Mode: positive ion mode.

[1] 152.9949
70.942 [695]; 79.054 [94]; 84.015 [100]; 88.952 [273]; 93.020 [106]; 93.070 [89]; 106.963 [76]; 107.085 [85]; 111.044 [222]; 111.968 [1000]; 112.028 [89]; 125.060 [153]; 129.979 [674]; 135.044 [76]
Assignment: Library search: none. Formula: undetermined. It comes off at 8 s.

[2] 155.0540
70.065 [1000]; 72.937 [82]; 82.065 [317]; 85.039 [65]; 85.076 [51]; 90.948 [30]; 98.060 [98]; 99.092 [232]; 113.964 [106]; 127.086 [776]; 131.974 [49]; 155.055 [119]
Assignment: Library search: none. Formula: undetermined. Fragments with one fitting formula: 85.039 C3H5N2O+. It comes off at 22 s.

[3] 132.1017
56.050 [22]; 57.034 [60] C3H5O+ (loss of C3H9NO); 58.065 [50] C3H8N+ (loss of C3H6O2); 68.049 [21]; 72.044 [74] C3H6NO+ (loss of C3H8O); 72.081 [74] C4H10N+ (loss of C2H4O2); 86.060 [78] C4H8NO+ (loss of C2H6O); 86.096 [1000] C5H12N+ (loss of CH2O2); 87.044 [41] C4H7O2+ (loss of C2H7N); 87.100 [25]; 90.091 [107] C4H12NO+ (loss of C2H2O); 115.050 [27]; 122.019 [41]; 132.102 [56] C6H14NO2+ precursor
Assignment: [M+H]+ of C6H13NO2; a weak lead is Leucine, CC(C)CC(N)C(=O)O or something close to it. Likely class: Carboxylic acids and derivatives. It comes off at 23 s.
Structure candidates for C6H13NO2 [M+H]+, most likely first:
0.52 Leucine, CC(C)CC(N)C(=O)O
0.09 Isoleucine, CCC(C)C(N)C(=O)O
0.39 something else

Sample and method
Source given for the study: community of bacterial strains
Instrument: Q Exactive Plus
Medium: marine broth
Material: bacterial culture ethyl acetate extract
Extract: ethyl acetate
Setting: sponge outer cup
Method: Q Exactive Plus, C18, positive mode
Title: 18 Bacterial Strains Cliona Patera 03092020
Tags: bacteria, marine, cliona patera
